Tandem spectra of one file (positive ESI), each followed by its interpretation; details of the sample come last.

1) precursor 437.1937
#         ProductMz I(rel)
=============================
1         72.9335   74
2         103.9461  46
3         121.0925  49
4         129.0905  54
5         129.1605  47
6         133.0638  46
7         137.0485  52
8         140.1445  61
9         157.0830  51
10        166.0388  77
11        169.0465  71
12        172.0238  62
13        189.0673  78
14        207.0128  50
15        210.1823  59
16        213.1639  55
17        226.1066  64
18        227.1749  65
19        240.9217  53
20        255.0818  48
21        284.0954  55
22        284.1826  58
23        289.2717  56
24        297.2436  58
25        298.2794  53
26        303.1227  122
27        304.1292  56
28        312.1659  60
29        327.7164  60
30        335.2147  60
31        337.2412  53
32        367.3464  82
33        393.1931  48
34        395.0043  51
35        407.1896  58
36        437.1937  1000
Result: Best ion formula, uncertain: C24H30NaO6+. A better scan would help confirm this. Elutes at 331 s.

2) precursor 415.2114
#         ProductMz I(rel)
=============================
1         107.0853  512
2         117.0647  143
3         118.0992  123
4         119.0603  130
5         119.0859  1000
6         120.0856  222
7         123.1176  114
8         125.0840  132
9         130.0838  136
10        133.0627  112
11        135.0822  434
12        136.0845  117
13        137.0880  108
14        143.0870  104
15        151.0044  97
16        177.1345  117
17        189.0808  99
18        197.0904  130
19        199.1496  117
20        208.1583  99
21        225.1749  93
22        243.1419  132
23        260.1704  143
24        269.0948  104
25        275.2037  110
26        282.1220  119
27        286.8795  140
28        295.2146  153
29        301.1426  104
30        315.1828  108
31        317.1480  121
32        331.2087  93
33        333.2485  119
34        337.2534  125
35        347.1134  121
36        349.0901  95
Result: Best ion formula, uncertain: C24H31O6+. A better scan would help confirm this. Some main peaks are unassigned, so the spectrum may be mixed. Elutes at 275 s.

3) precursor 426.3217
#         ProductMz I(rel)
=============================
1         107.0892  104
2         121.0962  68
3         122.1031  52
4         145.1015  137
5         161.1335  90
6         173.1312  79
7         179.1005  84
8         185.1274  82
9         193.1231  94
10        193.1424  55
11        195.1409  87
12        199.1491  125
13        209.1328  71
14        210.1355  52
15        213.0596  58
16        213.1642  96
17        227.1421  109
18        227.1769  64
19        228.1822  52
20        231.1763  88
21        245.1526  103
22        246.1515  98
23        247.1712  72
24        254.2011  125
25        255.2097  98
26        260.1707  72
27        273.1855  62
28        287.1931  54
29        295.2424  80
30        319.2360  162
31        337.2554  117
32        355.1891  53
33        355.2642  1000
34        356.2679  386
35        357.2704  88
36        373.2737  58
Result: Likely cholic acid, CC(CCC(=O)O)C1CCC2C3C(O)CC4CC(O)CCC4(C)C3CC(O)C12C or a close isomer (C24H40O5, [M+NH4]+). (p = 0.90). Elutes at 304 s.
Candidates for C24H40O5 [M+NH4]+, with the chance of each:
0.25 cholic acid, CC(CCC(=O)O)C1CCC2C3C(O)CC4CC(O)CCC4(C)C3CC(O)C12C
0.15 Muricholic acid, CC(CCC(=O)O)C1CCC2C3C(O)C(O)C4CC(O)CCC4(C)C3CCC12C
0.09 1,3,12-Trihydroxycholan-24-oic acid, CC(CCC(=O)O)C1CCC2C3CCC4CC(O)CC(O)C4(C)C3CC(O)C12C
0.05 avicholic acid, CC(CCC(=O)O)C1C(O)CC2C3C(O)CC4CC(O)CCC4(C)C3CCC21C
0.04 CC(CCC(=O)O)C1CCC2C3C(O)CC4CCC(O)CC4(C)C3CC(O)C12C
0.42 none of these
Annotated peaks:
m/z 373.2737 C24H37O3+ (2 H2O + NH3 lost)
m/z 355.2642 C24H35O2+ (H9NO3 lost)
m/z 295.2424 C22H31+
m/z 227.1421 C16H19O+
m/z 213.1642 C16H21+
m/z 209.1328 C16H17+
m/z 199.1491 C15H19+
m/z 193.1424 C9H21O4+
m/z 193.1231 C12H17O2+
m/z 173.1312 C13H17+
m/z 145.1015 C11H13+

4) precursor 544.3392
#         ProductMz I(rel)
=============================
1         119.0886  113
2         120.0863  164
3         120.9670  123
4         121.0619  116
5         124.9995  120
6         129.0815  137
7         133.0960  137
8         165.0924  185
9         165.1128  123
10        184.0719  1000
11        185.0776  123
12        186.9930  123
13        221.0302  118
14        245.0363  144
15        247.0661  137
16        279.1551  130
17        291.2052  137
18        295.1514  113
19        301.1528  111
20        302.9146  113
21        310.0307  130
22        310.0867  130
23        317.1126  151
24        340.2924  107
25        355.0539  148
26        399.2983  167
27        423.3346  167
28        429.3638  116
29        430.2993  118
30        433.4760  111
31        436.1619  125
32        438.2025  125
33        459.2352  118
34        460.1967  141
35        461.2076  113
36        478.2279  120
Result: C28H51NO7P+; most likely C28H50NO7P as [M+H]+. No structure assigned. Elutes at 365 s.

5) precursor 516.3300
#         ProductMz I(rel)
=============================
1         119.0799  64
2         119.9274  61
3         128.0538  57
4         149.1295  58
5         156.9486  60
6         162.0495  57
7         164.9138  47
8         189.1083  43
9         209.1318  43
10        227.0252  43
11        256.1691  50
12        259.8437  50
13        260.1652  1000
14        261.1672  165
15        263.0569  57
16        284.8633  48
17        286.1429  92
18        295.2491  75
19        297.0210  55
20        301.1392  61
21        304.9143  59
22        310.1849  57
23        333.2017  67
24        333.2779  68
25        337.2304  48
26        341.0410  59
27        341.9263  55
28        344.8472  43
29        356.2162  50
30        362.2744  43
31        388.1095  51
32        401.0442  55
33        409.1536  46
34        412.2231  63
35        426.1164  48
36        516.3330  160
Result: Best ion formula, uncertain: C28H47NNaO6+. (p = 0.60). Elutes at 309 s.
Annotated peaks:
m/z 516.3330 C28H47NNaO6+ precursor
m/z 333.2017 C18H30NaO4+
m/z 301.1392 C16H22NaO4+
m/z 286.1429 C15H21NNaO3+
m/z 260.1652 C16H22NO2+
m/z 256.1691 C17H22NO+
m/z 209.1318 C16H17+

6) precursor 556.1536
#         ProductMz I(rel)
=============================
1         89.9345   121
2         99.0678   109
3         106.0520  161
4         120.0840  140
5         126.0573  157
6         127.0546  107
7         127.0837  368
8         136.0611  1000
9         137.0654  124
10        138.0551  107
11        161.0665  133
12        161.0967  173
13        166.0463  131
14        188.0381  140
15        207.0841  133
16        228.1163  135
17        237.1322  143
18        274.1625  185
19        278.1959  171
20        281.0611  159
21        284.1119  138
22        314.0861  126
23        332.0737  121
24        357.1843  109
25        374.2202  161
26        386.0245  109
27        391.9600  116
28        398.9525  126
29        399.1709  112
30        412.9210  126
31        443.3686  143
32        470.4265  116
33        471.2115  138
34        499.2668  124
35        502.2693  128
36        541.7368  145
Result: Best ion formula, uncertain: C20H27N7O10P+. A better scan would help confirm this. (p = 0.72). Elutes at 149 s.
Candidates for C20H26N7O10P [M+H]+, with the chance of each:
0.24 Cc1cn(C2CC(OP(=O)(O)OCC3OC(n4cnc5c(N)ncnc54)CC3O)C(CO)O2)c(=O)[nH]c1=O
0.04 Cc1cn(C2CC(O)C(COP(=O)(O)OCC3OC(n4cnc5c(N)ncnc54)CC3O)O2)c(=O)[nH]c1=O
0.03 Cc1cn(C2CC(O)C(COP(=O)(O)OC3CC(n4cnc5c(N)ncnc54)OC3CO)O2)c(=O)[nH]c1=O
0.69 none of these
Annotated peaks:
m/z 278.1959 C14H24N5O+
m/z 237.1322 C10H21O6+
m/z 161.0967 C11H13O+
m/z 161.0665 C4H9N4O3+
m/z 138.0551 C7H8NO2+
m/z 127.0546 C10H7+

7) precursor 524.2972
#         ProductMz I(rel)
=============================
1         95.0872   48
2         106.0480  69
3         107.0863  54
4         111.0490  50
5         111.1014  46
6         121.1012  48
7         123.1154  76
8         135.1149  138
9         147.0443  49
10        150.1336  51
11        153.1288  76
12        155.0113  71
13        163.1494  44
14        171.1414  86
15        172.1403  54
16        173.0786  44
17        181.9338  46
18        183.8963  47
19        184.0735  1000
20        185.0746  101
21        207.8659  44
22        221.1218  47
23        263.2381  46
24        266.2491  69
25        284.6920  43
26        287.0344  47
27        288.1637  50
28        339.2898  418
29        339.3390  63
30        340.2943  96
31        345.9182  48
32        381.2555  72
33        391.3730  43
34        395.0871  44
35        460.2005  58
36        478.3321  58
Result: Probably LPS 18:1, C24H46NO9P, as [M+H]+. (p = 0.74). Elutes at 369 s.
Annotated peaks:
m/z 381.2555 C22H38O3P+
m/z 339.2898 C21H39O3+
m/z 266.2491 C17H32NO+
m/z 263.2381 C18H31O+
m/z 184.0735 C5H15NO4P+
m/z 147.0443 C9H7O2+
m/z 121.1012 C9H13+
m/z 107.0863 C8H11+

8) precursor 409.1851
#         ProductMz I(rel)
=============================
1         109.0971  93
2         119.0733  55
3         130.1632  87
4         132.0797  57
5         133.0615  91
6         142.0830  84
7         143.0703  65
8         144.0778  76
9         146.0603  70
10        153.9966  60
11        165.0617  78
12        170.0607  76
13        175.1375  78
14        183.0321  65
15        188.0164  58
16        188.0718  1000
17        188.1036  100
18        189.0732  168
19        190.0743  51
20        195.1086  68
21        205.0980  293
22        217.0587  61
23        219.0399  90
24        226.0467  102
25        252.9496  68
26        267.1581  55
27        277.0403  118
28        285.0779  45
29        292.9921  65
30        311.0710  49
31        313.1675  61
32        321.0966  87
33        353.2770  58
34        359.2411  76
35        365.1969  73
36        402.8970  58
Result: The ion is C22H25N4O4+. A better scan would help confirm this. Elutes at 97 s.

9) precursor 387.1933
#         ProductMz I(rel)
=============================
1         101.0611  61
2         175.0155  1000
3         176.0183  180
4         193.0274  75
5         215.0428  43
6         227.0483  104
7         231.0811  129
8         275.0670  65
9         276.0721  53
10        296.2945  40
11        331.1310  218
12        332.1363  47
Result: Best ion formula, uncertain: C21H27N2O5+. A better scan would help confirm this. Elutes at 333 s.

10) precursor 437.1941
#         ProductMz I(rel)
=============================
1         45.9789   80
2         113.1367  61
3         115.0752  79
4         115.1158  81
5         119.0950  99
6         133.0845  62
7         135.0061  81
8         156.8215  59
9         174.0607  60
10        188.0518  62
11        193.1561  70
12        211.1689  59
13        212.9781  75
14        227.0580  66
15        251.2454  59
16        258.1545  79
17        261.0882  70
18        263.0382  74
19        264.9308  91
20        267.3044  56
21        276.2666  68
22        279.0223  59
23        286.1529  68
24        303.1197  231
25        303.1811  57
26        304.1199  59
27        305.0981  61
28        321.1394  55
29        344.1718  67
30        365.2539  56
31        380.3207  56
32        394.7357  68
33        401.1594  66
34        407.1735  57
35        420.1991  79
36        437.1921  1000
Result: Best ion formula, uncertain: C24H30NaO6+. A better scan would help confirm this. Elutes at 365 s.

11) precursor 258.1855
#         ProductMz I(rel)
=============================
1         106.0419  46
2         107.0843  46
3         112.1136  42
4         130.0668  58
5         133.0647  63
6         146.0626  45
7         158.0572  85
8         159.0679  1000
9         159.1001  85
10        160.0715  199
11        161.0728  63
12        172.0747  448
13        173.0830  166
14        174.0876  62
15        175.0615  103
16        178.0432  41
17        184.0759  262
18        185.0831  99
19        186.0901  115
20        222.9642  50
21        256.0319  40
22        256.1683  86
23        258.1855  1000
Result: Tentatively 2-n-octyl-4-hydroxyquinoline, CCCCCCCCc1cc(=O)c2ccccc2[nH]1 (C17H23NO, [M+H]+). Class: Quinolines and derivatives. (p = 0.60). Elutes at 331 s.
Candidates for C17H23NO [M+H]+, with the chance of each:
0.60 2-n-octyl-4-hydroxyquinoline, CCCCCCCCc1cc(=O)c2ccccc2[nH]1
0.05 2-(6-methylheptyl)-1H-quinolin-4-one, CC(C)CCCCCc1cc(=O)c2ccccc2[nH]1
0.04 2-(4-methylheptyl)-1H-quinolin-4-one, CCCC(C)CCCc1cc(=O)c2ccccc2[nH]1
0.31 none of these
Annotated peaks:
m/z 258.1855 C17H24NO+ precursor
m/z 186.0901 C12H12NO+ (C5H12 lost)
m/z 173.0830 C11H11NO+•
m/z 172.0747 C11H10NO+ (C6H14 lost)
m/z 159.0679 C10H9NO+•
m/z 133.0647 C9H9O+

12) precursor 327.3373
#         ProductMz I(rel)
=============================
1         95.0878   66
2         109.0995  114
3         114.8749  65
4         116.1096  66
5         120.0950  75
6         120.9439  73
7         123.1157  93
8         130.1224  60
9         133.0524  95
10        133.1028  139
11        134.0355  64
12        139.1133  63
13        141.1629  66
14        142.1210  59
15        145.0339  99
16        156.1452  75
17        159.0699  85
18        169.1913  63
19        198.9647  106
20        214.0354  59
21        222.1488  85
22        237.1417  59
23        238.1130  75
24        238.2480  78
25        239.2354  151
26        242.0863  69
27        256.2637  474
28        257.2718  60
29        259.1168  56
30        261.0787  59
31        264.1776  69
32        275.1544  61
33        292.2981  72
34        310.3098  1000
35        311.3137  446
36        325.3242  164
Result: C20H43N2O+; most likely C20H42N2O as [M+H]+. No structure assigned. (p = 0.83). Elutes at 366 s.
Candidates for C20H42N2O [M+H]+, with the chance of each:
0.15 palmitoylputrescine, CCCCCCCCCCCCCCCC(=O)NCCCCN
0.07 N-(2-aminoethyl)octadecanamide, CCCCCCCCCCCCCCCCCC(=O)NCCN
0.78 none of these
Annotated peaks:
m/z 310.3098 C20H40NO+ (NH3 lost)
m/z 292.2981 C20H38N+ (H2O + NH3 lost)
m/z 256.2637 C16H34NO+ (C4H9N lost)
m/z 239.2354 C16H31O+ (C4H12N2 lost)
m/z 141.1629 C10H21+
m/z 130.1224 C7H16NO+
m/z 123.1157 C9H15+

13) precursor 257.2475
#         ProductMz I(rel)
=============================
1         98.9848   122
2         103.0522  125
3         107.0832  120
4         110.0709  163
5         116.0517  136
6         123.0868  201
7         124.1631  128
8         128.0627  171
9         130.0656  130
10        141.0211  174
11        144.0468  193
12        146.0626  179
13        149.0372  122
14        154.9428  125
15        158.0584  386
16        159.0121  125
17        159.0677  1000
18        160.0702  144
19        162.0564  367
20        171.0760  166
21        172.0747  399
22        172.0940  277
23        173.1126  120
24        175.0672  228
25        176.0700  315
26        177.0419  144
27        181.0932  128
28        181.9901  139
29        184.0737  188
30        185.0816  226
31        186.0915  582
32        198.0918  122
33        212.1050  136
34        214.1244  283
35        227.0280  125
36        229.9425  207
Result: Best ion formula, uncertain: C16H33O2+. Some main peaks are unassigned, so the spectrum may be mixed. Elutes at 276 s.

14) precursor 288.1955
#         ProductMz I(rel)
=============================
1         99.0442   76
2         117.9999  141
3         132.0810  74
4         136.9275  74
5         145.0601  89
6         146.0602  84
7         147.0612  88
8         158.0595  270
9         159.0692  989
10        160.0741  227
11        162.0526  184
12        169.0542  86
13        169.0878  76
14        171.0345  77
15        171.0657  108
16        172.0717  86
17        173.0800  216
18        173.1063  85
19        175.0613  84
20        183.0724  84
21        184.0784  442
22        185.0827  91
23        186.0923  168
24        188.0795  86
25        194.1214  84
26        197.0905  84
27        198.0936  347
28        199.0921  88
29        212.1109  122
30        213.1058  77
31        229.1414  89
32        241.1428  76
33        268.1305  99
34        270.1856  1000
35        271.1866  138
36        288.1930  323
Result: The ion is C18H26NO2+. Elutes at 296 s.

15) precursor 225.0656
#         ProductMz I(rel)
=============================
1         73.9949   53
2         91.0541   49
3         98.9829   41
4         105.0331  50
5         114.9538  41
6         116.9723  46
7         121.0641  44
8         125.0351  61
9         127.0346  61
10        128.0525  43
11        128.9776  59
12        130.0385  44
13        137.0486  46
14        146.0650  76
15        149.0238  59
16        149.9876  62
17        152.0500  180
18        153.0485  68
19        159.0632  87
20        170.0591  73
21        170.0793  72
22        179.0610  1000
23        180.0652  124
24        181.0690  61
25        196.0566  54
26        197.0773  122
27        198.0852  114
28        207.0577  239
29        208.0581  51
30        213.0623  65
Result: Tentatively phenazine-1-carboxylic acid, O=C(O)c1cccc2nc3ccccc3nc12 (C13H8N2O2, [M+H]+). (p = 0.57). Elutes at 258 s.
Candidates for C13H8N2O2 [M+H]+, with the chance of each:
0.57 phenazine-1-carboxylic acid, O=C(O)c1cccc2nc3ccccc3nc12
0.06 phenazine-2-carboxylic acid, O=C(O)c1ccc2nc3ccccc3nc2c1
0.37 none of these
Annotated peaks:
m/z 179.0610 C12H7N2+ (CH2O2 lost)
m/z 170.0591 C11H8NO+ (C2HNO lost)
m/z 152.0500 C11H6N+ (C2H3NO2 lost)
m/z 125.0351 C5H5N2O2+
m/z 105.0331 C7H5O+

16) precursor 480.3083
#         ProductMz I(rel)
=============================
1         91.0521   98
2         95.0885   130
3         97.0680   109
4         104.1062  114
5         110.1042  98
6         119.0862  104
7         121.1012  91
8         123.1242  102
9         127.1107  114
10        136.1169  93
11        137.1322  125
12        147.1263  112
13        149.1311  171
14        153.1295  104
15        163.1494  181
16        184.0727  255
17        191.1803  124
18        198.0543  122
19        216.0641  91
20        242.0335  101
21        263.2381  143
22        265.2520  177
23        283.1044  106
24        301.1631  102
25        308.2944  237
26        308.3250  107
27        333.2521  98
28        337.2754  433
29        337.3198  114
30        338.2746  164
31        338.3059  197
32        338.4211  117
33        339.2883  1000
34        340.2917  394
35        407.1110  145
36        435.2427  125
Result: Best ion formula, uncertain: C23H47NO7P+. (p = 0.75). Elutes at 358 s.
Annotated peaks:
m/z 339.2883 C21H39O3+
m/z 338.3059 C21H40NO2+
m/z 337.2754 C21H37O3+
m/z 308.2944 C20H38NO+
m/z 265.2520 C18H33O+
m/z 263.2381 C18H31O+
m/z 191.1803 C14H23+
m/z 184.0727 C5H15NO4P+
m/z 137.1322 C10H17+
m/z 127.1107 C8H15O+
m/z 121.1012 C9H13+
m/z 119.0862 C9H11+
m/z 104.1062 C5H14NO+

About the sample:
Organism listed for the study: Pseudomonas aeruginosa group
MS platform: maXis
Study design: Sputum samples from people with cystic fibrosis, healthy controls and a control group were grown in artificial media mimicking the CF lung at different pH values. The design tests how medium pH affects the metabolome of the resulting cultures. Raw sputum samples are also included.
Material: sputum culture in artificial CF medium
Health: cystic fibrosis
Setting: pH 8
Data set: WinCF pH Experiments
